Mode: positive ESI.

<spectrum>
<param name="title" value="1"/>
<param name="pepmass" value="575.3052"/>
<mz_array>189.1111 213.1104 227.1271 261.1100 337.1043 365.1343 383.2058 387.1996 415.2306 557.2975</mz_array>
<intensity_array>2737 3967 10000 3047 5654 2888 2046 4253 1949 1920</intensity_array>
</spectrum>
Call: Best ion formula, uncertain: C28H47O12+. Retention 5.5 min.
Annotated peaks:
189.1111 = C9H17O4+
227.1271 = C12H19O4+
383.2058 = C20H31O7+
387.1996 = C19H31O8+
415.2306 = C21H35O8+

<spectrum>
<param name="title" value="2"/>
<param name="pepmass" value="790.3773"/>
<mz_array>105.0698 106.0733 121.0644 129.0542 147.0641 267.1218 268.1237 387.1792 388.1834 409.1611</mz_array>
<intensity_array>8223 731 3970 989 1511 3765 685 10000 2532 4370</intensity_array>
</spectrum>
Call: Likely formula C22H26O6 ([2M+NH4]+, ion C44H56NO12+). This ion alone may not settle the call. Retention 5.3 min.
Annotated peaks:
105.0698 = C8H9+
121.0644 = C8H9O+
129.0542 = C6H9O3+
147.0641 = C6H11O4+
267.1218 = C14H19O5+
387.1792 = C22H27O6+

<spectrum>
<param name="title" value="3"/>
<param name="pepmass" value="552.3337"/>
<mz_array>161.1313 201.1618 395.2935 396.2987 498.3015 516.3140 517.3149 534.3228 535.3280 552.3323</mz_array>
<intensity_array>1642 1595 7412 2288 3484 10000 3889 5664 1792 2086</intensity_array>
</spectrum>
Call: Likely formula C30H49NO6S ([M+H]+, ion C30H50NO6S+). Retention 5.2 min.
Annotated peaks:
161.1313 = C12H17+
395.2935 = C27H39O2+
498.3015 = C30H44NO3S+
516.3140 = C30H46NO4S+
534.3228 = C30H48NO5S+
552.3323 = precursor

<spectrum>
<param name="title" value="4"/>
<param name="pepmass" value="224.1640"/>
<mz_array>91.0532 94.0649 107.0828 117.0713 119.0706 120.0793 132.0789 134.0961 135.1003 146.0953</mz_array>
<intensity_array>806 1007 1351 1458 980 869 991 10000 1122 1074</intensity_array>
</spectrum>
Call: Best ion formula, uncertain: C13H22NO2+. This spectrum alone may not be enough to confirm it. Retention 4.5 min.
Annotated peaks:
91.0532 = C7H7+
94.0649 = C6H8N+
134.0961 = C9H12N+
146.0953 = C10H12N+

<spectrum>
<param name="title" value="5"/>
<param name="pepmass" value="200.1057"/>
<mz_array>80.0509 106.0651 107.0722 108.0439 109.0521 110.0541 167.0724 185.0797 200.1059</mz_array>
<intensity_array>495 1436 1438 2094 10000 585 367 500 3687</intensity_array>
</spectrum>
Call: Tentatively 3-(4-methylanilino)phenol, Cc1ccc(Nc2cccc(O)c2)cc1 or a related isomer (C13H13NO, [M+H]+). Likely class: Benzene and substituted derivatives. Retention 5.1 min.
Annotated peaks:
106.0651 = C7H8N+
107.0722 = C7H9N+•
108.0439 = C6H6NO+
109.0521 = C6H7NO+•
200.1059 = precursor

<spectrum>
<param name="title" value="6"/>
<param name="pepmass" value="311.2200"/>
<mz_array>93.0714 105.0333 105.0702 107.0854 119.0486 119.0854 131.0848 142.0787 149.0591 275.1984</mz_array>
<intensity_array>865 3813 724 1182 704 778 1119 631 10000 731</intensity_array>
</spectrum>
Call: Ion formula C18H31O4+; adduct and structure open. A better scan would help confirm this. Retention 5.5 min.
Annotated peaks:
105.0333 = C7H5O+
105.0702 = C8H9+
107.0854 = C8H11+
119.0486 = C8H7O+
119.0854 = C9H11+
131.0848 = C10H11+
149.0591 = C9H9O2+

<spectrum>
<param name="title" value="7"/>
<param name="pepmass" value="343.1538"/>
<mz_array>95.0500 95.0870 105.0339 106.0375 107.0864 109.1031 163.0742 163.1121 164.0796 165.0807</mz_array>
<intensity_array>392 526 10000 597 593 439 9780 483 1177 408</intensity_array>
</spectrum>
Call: Ion formula C20H23O5+; adduct and structure open. A better scan would help confirm this. Retention 4.9 min.
Annotated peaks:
105.0339 = C7H5O+
163.0742 = C10H11O2+
163.1121 = C11H15O+

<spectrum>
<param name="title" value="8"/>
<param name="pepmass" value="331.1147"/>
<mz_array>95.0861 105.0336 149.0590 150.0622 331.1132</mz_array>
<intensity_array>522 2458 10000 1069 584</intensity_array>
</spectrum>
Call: Likely formula C16H20O6 ([M+Na]+, ion C16H20NaO6+). Retention 4.8 min.
Chance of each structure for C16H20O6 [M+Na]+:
2-[2-(2-prop-2-enoyloxyethoxy)ethoxy]ethyl benzoate, C=CC(=O)OCCOCCOCCOC(=O)c1ccccc1: 9%
CCOC(=O)CC1(C2(c3ccccc3)OCCO2)OCCO1: 8%
not listed: 83%
Annotated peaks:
95.0861 = C7H11+
105.0336 = C7H5O+
149.0590 = C9H9O2+
331.1132 = precursor

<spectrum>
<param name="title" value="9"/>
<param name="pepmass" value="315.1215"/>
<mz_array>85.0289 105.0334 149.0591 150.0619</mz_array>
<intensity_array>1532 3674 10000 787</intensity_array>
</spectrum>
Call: Tentatively Diethylene glycol dibenzoate, O=C(OCCOCCOC(=O)c1ccccc1)c1ccccc1 (C18H18O5, [M+H]+). Retention 4.8 min.
Chance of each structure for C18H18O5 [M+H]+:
Diethylene glycol dibenzoate, O=C(OCCOCCOC(=O)c1ccccc1)c1ccccc1: 55%
not listed: 45%
Annotated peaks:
85.0289 = C4H5O2+
105.0334 = C7H5O+
149.0591 = C9H9O2+

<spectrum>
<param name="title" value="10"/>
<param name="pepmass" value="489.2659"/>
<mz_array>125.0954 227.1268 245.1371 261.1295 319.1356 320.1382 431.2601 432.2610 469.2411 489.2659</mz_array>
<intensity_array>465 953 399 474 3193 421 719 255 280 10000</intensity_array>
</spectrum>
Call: Likely formula C22H42O10 ([M+Na]+, ion C22H42NaO10+). Retention 5.1 min.
Annotated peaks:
125.0954 = C8H13O+
227.1268 = C12H19O4+
245.1371 = C12H21O5+
261.1295 = C10H22NaO6+
319.1356 = C12H24NaO8+
431.2601 = C20H40NaO8+
489.2659 = precursor

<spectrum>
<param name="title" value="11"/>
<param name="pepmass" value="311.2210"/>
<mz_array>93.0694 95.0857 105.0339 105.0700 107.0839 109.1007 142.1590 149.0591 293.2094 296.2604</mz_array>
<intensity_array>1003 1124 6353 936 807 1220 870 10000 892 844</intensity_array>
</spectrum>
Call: Ion formula C18H31O4+; adduct and structure open. A better scan would help confirm this. Retention 4.9 min.
Annotated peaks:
93.0694 = C7H9+
95.0857 = C7H11+
105.0339 = C7H5O+
105.0700 = C8H9+
109.1007 = C8H13+
149.0591 = C9H9O2+
293.2094 = C18H29O3+

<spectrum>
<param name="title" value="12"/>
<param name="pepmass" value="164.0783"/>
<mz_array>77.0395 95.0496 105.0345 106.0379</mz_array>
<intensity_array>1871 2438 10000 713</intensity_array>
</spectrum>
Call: Ion formula C10H11O2+; adduct and structure open. What was isolated is the M+1 isotope of that ion. Retention 4.5 min.

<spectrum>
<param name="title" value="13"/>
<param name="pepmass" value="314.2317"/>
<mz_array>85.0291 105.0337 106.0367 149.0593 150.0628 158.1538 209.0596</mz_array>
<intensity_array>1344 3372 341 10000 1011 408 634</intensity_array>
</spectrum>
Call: Ion formula C17H32NO4+; adduct and structure open. A better scan would help confirm this. Retention 4.9 min.
Annotated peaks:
85.0291 = C4H5O2+
105.0337 = C7H5O+
149.0593 = C9H9O2+
158.1538 = C9H20NO+

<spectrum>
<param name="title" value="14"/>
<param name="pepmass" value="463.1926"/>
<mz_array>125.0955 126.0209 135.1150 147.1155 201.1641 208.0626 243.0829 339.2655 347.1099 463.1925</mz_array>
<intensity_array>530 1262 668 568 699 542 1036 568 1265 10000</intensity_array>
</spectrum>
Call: Best ion formula, uncertain: C22H32NaO9+. A better scan would help confirm this. Retention 5.4 min.
Annotated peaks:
125.0955 = C8H13O+
201.1641 = C15H21+
243.0829 = C9H16NaO6+
347.1099 = C16H20NaO7+
463.1925 = precursor

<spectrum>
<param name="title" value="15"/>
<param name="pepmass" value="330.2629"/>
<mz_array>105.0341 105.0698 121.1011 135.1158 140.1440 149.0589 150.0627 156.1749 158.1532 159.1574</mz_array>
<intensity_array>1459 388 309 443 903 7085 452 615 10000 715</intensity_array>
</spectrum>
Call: Likely formula C18H35NO4 ([M+H]+, ion C18H36NO4+). A better scan would help confirm this. Retention 4.6 min.
Annotated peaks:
105.0341 = C7H5O+
135.1158 = C10H15+
140.1440 = C9H18N+
149.0589 = C9H9O2+
156.1749 = C10H22N+
158.1532 = C9H20NO+

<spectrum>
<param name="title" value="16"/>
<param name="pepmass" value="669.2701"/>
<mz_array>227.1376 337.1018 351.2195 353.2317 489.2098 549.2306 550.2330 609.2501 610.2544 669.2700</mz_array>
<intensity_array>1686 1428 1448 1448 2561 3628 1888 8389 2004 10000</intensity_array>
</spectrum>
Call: Mass differences fit C2H4O2 to 609.2501. Ranked ion formulas (unconfirmed): C27H45N2O17+ 0.27. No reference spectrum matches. Retention 5.4 min.

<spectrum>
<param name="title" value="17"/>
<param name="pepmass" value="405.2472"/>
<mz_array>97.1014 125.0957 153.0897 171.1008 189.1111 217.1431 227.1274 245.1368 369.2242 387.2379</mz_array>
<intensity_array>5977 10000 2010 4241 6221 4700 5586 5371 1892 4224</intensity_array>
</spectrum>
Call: Best ion formula, uncertain: C20H37O8+. Retention 4.7 min.
Annotated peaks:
97.1014 = C7H13+
125.0957 = C8H13O+
171.1008 = C9H15O3+
189.1111 = C9H17O4+
217.1431 = C11H21O4+
227.1274 = C12H19O4+
245.1368 = C12H21O5+
387.2379 = C20H35O7+

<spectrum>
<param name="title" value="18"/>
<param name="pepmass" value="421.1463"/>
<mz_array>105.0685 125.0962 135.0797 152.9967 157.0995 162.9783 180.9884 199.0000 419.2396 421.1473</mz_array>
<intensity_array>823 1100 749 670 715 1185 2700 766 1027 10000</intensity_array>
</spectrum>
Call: Best ion formula, uncertain: C19H26NaO9+. Retention 4.5 min.
Annotated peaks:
125.0962 = C8H13O+
135.0797 = C9H11O+
421.1473 = precursor

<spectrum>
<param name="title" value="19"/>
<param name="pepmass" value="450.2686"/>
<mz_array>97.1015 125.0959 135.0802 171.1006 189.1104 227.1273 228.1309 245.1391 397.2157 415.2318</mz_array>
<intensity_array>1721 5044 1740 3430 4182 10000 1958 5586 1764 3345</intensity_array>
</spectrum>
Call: Best ion formula, uncertain: C21H40NO9+. Retention 4.9 min.
Annotated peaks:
97.1015 = C7H13+
125.0959 = C8H13O+
135.0802 = C9H11O+
171.1006 = C9H15O3+
227.1273 = C12H19O4+
415.2318 = C21H35O8+

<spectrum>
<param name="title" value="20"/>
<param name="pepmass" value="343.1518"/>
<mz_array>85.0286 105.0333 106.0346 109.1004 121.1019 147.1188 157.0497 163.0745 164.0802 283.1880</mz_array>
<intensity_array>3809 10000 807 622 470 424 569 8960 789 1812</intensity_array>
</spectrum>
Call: Tentatively Di(propylene glycol) dibenzoate, CC(COCC(C)OC(=O)c1ccccc1)OC(=O)c1ccccc1 or a related isomer (C20H22O5, [M+H]+). A better scan would help confirm this. Retention 5.3 min.
Chance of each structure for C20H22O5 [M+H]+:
Di(propylene glycol) dibenzoate, CC(COCC(C)OC(=O)c1ccccc1)OC(=O)c1ccccc1: 40%
2-(2-benzoyloxypropoxy)propyl benzoate, CC(COC(=O)c1ccccc1)OCC(C)OC(=O)c1ccccc1: 9%
3-(3-benzoyloxypropoxy)propyl benzoate, O=C(OCCCOCCCOC(=O)c1ccccc1)c1ccccc1: 7%
3-(2-benzoyloxypropoxy)propyl benzoate, CC(COCCCOC(=O)c1ccccc1)OC(=O)c1ccccc1: 3%
not listed: 41%
Annotated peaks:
85.0286 = C4H5O2+
105.0333 = C7H5O+
109.1004 = C8H13+
121.1019 = C9H13+
157.0497 = C7H9O4+
163.0745 = C10H11O2+

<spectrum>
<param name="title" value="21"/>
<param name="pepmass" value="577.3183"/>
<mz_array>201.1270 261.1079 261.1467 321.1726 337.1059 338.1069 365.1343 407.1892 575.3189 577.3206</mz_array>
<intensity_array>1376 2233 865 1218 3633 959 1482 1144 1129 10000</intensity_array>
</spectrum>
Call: Ion formula C26H50NaO12+; adduct and structure open. This ion alone may not settle the call. Retention 5.2 min.

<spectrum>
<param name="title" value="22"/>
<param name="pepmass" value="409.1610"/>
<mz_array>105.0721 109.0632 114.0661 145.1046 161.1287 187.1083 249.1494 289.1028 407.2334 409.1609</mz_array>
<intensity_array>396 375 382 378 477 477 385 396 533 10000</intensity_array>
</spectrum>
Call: Best ion formula, uncertain: C22H26NaO6+. Retention 5.4 min.

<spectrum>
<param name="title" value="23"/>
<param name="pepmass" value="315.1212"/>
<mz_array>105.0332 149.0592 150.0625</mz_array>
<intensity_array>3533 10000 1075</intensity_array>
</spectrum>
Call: Tentatively Diethylene glycol dibenzoate, O=C(OCCOCCOC(=O)c1ccccc1)c1ccccc1 (C18H18O5, [M+H]+). Retention 5.2 min.
Chance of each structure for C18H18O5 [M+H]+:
Diethylene glycol dibenzoate, O=C(OCCOCCOC(=O)c1ccccc1)c1ccccc1: 56%
not listed: 44%
Annotated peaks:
105.0332 = C7H5O+
149.0592 = C9H9O2+

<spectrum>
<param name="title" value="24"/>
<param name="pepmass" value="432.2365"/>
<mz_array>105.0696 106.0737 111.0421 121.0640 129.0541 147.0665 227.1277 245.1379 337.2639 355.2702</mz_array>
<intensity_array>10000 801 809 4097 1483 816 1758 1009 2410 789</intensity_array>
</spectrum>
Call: Best ion formula, uncertain: C24H34NO6+. Retention 5.3 min.
Annotated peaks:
105.0696 = C8H9+
121.0640 = C8H9O+
129.0541 = C6H9O3+
227.1277 = C12H19O4+
245.1379 = C12H21O5+

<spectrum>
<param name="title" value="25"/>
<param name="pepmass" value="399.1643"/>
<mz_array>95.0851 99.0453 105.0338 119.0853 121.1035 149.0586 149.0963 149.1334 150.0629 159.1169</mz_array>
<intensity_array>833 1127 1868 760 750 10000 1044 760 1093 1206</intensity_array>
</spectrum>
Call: Likely formula C19H26O9 ([M+H]+, ion C19H27O9+). Likely class: Benzene and substituted derivatives. A better scan would help confirm this. Retention 4.5 min.
Chance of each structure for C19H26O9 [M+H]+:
O=C(CCC(=O)OCCOCCOC(=O)c1ccccc1)OCCOCCO (in silico): 12%
O=C(O)CCC(=O)OCCOCCOCCOCCOC(=O)c1ccccc1 (in silico): 3%
not listed: 85%
Annotated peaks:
95.0851 = C7H11+
105.0338 = C7H5O+
119.0853 = C9H11+
149.0586 = C9H9O2+
149.0963 = C10H13O+
159.1169 = C12H15+

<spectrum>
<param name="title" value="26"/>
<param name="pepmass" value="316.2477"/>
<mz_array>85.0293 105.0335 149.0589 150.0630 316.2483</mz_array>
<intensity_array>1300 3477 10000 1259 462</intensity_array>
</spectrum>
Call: Best ion formula, uncertain: C17H34NO4+. Retention 5.0 min.
Annotated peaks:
105.0335 = C7H5O+
149.0589 = C9H9O2+
316.2483 = precursor

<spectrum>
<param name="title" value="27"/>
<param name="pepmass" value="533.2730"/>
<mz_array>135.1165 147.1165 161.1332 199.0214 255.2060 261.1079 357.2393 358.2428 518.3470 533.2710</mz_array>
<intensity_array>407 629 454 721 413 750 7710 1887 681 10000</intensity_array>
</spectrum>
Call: Likely formula C27H42O9 ([M+Na]+, ion C27H42NaO9+). Likely class: Steroids and steroid derivatives. A better scan would help confirm this. Retention 4.6 min.
Chance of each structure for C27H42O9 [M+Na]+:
17alpha-hydroxypregnanolone glucuronide, CC(=O)C1(O)CCC2C3CCC4CC(OC5OC(C(=O)O)C(O)C(O)C5O)CCC4(C)C3CCC21C: 6%
CC12CCC(O)CC1CCC1C2CCC2(C)C(C(=O)COC3OC(C(=O)O)C(O)C(O)C3O)CCC12: 5%
not listed: 89%
Annotated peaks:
135.1165 = C10H15+
147.1165 = C11H15+
199.0214 = C6H8NaO6+
357.2393 = C21H34NaO3+
533.2710 = precursor

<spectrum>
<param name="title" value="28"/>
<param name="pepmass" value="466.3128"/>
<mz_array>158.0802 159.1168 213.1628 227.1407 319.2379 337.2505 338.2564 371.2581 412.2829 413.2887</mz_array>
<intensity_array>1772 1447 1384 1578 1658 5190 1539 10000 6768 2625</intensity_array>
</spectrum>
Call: Likely glycocholic acid, CC(CCC(=O)NCC(=O)O)C1CCC2C3C(O)CC4CC(O)CCC4(C)C3CC(O)C12C or a close isomer (C26H43NO6, [M+H]+). Likely class: Steroids and steroid derivatives. Retention 4.8 min.
Chance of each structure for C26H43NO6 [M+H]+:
glycocholic acid, CC(CCC(=O)NCC(=O)O)C1CCC2C3C(O)CC4CC(O)CCC4(C)C3CC(O)C12C: 14%
CC(CCC(=O)NCC(=O)O)C1CCC2C3(O)CCC4CC(O)CCC4(C)C3CC(O)C12C: 9%
CC(CCC(=O)NCC(=O)O)C1CCC2C3CC(O)C4CC(O)CCC4(C)C3CC(O)C12C: 3%
not listed: 74%
Annotated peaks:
158.0802 = C7H12NO3+
159.1168 = C12H15+
213.1628 = C16H21+
337.2505 = C24H33O+
371.2581 = C24H35O3+
412.2829 = C26H38NO3+

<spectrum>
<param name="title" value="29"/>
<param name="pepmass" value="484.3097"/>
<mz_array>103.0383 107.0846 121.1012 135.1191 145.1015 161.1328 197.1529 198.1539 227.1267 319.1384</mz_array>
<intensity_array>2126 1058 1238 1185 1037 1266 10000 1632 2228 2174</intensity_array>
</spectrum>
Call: Likely formula C22H42O10 ([M+NH4]+, ion C22H46NO10+). A better scan would help confirm this. Retention 5.1 min.
Annotated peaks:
103.0383 = C4H7O3+
107.0846 = C8H11+
121.1012 = C9H13+
145.1015 = C11H13+
161.1328 = C12H17+
197.1529 = C12H21O2+
227.1267 = C12H19O4+

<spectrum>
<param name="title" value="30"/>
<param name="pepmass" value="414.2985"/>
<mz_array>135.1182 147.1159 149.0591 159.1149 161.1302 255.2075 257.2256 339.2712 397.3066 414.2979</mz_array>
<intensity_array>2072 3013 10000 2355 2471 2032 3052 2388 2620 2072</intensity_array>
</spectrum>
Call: Best ion formula, uncertain: C26H40NO3+. Retention 4.8 min.
Annotated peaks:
147.1159 = C11H15+
149.0591 = C9H9O2+
257.2256 = C19H29+
414.2979 = precursor

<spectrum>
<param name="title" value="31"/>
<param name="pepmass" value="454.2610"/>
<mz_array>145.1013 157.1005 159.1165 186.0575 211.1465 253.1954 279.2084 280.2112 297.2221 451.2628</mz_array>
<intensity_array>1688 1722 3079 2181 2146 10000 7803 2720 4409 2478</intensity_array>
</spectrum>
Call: Likely formula C24H39NO5S ([M+H]+, ion C24H40NO5S+). Likely class: Steroids and steroid derivatives. Retention 4.6 min.
Annotated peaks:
145.1013 = C11H13+
157.1005 = C12H13+
159.1165 = C12H15+
186.0575 = C8H12NO2S+
253.1954 = C19H25+
297.2221 = C21H29O+

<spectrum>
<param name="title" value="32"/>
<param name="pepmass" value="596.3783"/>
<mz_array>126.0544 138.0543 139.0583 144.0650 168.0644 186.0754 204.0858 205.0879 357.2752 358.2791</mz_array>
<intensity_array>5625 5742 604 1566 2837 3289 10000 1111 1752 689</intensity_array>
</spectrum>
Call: Tentatively CC(=O)NC1C(OC2CC3C4CCC(C(C)CCC(=O)O)C4(C)CCC3C3(C)CCC(O)CC23)OC(CO)C(O)C1O or a related isomer (C32H53NO9, [M+H]+). Retention 5.1 min.
Chance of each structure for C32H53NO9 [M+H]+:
CC(=O)NC1C(OC2CC3C4CCC(C(C)CCC(=O)O)C4(C)CCC3C3(C)CCC(O)CC23)OC(CO)C(O)C1O: 11%
CC(=O)NC1C(OC2CCC3(C)C(C2)CC(O)C2C3CCC3(C)C(C(C)CCC(=O)O)CCC23)OC(CO)C(O)C1O: 8%
CC(=O)NC1C(OC2CC3CC(O)CCC3(C)C3CCC4(C)C(C(C)CCC(=O)O)CCC4C23)OC(CO)C(O)C1O: 5%
CC(=O)NC1C(OC2CCC3(C)C(CCC4C3CC(O)C3(C)C(C(C)CCC(=O)O)CCC43)C2)OC(CO)C(O)C1O: 5%
CC(=O)NC1C(OC2CCC3(C)C(C2)C(O)CC2C4CCC(C(C)CCC(=O)O)C4(C)CCC23)OC(CO)C(O)C1O: 4%
not listed: 67%
Annotated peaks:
126.0544 = C6H8NO2+
138.0543 = C7H8NO2+
144.0650 = C6H10NO3+
168.0644 = C8H10NO3+
186.0754 = C8H12NO4+
204.0858 = C8H14NO5+

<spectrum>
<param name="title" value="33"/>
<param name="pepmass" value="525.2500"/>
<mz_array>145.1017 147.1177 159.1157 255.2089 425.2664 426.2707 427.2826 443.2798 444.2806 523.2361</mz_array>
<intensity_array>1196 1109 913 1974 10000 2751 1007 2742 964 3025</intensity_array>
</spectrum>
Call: Formula: undetermined. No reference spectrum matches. Retention 4.5 min.

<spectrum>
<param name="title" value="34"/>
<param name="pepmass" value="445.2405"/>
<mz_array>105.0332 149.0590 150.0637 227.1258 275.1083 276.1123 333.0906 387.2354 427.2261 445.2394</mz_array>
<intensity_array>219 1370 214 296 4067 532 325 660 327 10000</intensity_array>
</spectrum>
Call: Best ion formula, uncertain: C20H38NaO9+. This ion alone may not settle the call. Retention 5.1 min.

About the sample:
Organism or sample type: Homo sapiens
MS platform: maXis
Preparation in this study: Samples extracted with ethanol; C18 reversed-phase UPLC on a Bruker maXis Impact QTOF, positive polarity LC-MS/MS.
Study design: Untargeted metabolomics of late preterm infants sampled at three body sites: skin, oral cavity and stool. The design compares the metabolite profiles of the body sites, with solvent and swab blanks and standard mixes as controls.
Method: C18 RP-UPLC maXis Impact positive mode
Clinical group: healthy late preterm infant
Material: feces
Keywords: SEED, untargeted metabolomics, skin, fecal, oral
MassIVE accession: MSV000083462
